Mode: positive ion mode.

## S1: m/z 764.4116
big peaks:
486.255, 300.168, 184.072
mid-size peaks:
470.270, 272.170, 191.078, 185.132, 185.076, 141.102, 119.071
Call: Fragments with one fitting formula: 119.071 C5H11O3+. No formula scored well. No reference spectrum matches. RT 302 s.

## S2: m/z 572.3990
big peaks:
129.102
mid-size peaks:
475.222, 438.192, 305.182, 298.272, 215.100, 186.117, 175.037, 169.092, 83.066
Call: No formula scored well. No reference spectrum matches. RT 325 s.

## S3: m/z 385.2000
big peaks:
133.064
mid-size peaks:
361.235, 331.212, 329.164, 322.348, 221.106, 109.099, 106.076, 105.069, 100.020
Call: Ion formula probably C23H29O5+. This scan alone may not settle the call. Much of the strong signal is not assigned to this ion. RT 379 s.

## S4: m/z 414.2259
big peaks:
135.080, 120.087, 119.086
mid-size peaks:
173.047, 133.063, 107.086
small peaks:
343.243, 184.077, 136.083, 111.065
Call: Ion formula probably C24H32NO5+. Estimated probability 0.86. RT 394 s.
Peak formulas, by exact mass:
107.086 = C8H11+
119.086 = C9H11+
135.080 = C9H11O+
173.047 = C10H7NO2+•

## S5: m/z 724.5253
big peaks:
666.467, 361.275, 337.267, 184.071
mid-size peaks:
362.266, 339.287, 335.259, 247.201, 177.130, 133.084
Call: Ion formula probably C41H75NO7P+. This scan alone may not settle the call. RT 398 s.

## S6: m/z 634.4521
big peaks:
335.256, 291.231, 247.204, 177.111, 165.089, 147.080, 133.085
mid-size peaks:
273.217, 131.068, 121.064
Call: Tentatively Nonoxynol-9, CCCCCCCCCc1ccc(OCCOCCOCCOCCOCCOCCOCCOCCOCCO)cc1 (C33H60O10, [M+NH4]+). Class: Phenol ethers. Estimated probability 0.62. RT 403 s.
Candidates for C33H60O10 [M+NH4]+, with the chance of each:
Nonoxynol-9, CCCCCCCCCc1ccc(OCCOCCOCCOCCOCCOCCOCCOCCOCCO)cc1: 62%
something else: 38%
Peak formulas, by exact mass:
121.064 = C8H9O+
133.085 = C6H13O3+
147.080 = C10H11O+
177.111 = C8H17O4+
247.204 = C17H27O+
291.231 = C19H31O2+
335.256 = C21H35O3+

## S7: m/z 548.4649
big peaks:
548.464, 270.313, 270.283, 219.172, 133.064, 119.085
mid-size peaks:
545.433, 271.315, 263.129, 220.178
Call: Ion formula probably C34H62NO4+. This scan alone may not settle the call. RT 456 s.

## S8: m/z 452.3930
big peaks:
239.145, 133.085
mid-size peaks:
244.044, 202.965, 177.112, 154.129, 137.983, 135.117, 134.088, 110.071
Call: Fragments with one fitting formula: 135.117 C10H15+, 110.071 C5H8N3+. No formula scored well. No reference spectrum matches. RT 457 s.

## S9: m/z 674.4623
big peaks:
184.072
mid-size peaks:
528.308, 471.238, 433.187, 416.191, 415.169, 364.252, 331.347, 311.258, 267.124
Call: No formula scored well. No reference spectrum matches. RT 471 s.

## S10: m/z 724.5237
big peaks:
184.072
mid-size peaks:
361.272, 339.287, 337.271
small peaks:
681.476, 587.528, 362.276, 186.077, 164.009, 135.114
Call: Ion formula C41H75NO7P+; adduct and structure open. Class: Glycerophospholipids. This scan alone may not settle the call. Estimated probability 0.92. RT 475 s.
Peak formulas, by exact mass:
339.287 = C21H39O3+
361.272 = C23H37O3+

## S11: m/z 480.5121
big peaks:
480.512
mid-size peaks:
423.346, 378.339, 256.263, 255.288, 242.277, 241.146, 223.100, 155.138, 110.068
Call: Ion formula probably C32H66NO+. This scan alone may not settle the call. Much of the strong signal is not assigned to this ion. RT 494 s.

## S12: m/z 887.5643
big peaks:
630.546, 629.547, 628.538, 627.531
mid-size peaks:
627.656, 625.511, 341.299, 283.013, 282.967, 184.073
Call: Probably PI 38:4, C47H83O13P, as [M+H]+. Estimated probability 0.74. RT 495 s.
Peak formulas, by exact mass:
283.013 = C15H8O4P+
627.531 = C41H71O4+
628.538 = C41H72O4+•
629.547 = C41H73O4+

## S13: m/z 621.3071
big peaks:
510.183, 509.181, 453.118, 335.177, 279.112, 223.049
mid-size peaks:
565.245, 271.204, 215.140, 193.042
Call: Ion formula C33H51O7P2+; adduct and structure open. This scan alone may not settle the call. RT 523 s.

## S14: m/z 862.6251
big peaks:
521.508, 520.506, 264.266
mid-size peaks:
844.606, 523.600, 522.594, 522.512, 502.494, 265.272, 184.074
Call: Tentatively the lipid Hex2Cer 34:1;O2 (C46H87NO13, [M+H]+). Estimated probability 0.57. RT 563 s.
Peak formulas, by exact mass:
502.494 = C34H64NO+
520.506 = C34H66NO2+
522.594 = C36H76N+

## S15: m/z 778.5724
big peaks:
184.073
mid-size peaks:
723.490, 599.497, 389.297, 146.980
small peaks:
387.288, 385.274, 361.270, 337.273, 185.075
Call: Likely formula C45H80NO7P ([M+H]+, ion C45H81NO7P+). Estimated probability 0.71. RT 568 s.
Peak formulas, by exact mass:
337.273 = C21H37O3+
385.274 = C25H37O3+
387.288 = C25H39O3+

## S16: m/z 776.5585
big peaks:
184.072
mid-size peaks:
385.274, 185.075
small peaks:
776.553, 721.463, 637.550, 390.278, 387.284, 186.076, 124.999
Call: Ion formula probably C45H79NO7P+. Class: Glycerophospholipids. Estimated probability 0.87. RT 572 s.
Peak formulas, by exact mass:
124.999 = C2H6O4P+
385.274 = C25H37O3+
776.553 = C45H79NO7P+ precursor

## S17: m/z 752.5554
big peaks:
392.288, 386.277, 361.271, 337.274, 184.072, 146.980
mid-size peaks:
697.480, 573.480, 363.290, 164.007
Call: Ion formula probably C43H79NO7P+. RT 585 s.
Peak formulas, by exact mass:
337.274 = C21H37O3+
361.271 = C23H37O3+
363.290 = C23H39O3+

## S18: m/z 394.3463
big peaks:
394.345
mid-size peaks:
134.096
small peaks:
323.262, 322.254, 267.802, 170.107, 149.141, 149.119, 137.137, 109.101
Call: [M+H]+ of C28H43N, probably DODPA, CC(C)(C)CC(C)(C)c1ccc(Nc2ccc(C(C)(C)CC(C)(C)C)cc2)cc1. RT 586 s.

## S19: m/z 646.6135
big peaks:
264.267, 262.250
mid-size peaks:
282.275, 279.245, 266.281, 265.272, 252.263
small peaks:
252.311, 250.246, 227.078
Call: Probably Cer 42:3;O2, C42H79NO3, as [M+H]+. Much of the strong signal is not assigned to this ion. RT 603 s.

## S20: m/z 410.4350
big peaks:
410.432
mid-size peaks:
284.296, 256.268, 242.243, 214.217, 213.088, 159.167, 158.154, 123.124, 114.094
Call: Fragments with one fitting formula: 158.154 C9H20NO+. No formula scored well. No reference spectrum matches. RT 627 s.

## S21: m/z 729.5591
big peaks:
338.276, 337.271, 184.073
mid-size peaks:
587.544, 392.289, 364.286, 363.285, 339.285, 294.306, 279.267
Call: Ion formula probably C41H79NO7P+. The selected precursor is its M+1 isotope peak. Estimated probability 0.65. RT 631 s.

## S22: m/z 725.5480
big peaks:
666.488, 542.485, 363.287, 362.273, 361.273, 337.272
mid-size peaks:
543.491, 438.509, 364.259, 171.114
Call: Ion formula probably C40H79NaO7P+. Another ion of the same compound would help confirm this. Estimated probability 0.73. RT 641 s.

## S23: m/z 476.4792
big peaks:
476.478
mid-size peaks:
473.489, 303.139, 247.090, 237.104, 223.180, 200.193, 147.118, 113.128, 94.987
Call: Ion formula probably C30H63NNaO+. Another ion of the same compound would help confirm this. RT 643 s.

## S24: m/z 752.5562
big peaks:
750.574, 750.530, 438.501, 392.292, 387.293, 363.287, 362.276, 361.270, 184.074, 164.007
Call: Ion formula probably C43H79NO7P+. RT 654 s.

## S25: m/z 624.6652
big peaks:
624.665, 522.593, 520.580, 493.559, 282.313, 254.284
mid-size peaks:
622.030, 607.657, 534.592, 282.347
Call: Ion formula probably C41H86NO2+. Much of the strong signal is not assigned to this ion. RT 670 s.

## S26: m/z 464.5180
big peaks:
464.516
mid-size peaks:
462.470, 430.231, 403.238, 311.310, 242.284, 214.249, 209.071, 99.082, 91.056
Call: Ion formula probably C32H66N+. Another ion of the same compound would help confirm this. Much of the strong signal is not assigned to this ion. RT 675 s.

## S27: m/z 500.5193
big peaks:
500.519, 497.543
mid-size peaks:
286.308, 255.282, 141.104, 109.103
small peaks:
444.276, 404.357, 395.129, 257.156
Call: No formula scored well. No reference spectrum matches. RT 676 s.

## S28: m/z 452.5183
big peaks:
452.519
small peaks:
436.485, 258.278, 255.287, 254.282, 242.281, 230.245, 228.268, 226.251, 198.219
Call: Ion formula probably C31H66N+. RT 677 s.

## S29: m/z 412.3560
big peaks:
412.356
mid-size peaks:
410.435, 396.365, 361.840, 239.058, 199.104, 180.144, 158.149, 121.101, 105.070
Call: Fragments with one fitting formula: 121.101 C9H13+, 105.070 C8H9+. No formula scored well. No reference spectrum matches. RT 680 s.

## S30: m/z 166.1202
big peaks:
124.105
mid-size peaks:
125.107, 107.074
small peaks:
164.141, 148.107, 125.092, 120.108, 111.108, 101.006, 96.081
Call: Fragments with one fitting formula: 96.081 C6H10N+. No formula scored well. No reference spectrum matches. RT 704 s.

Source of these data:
Study organism: Pseudomonas aeruginosa group
Acquired on: maXis
Health: cystic fibrosis
Material: sputum (uncultured)
Project: WinCF pH Experiments
Tags: cystic fibrosis
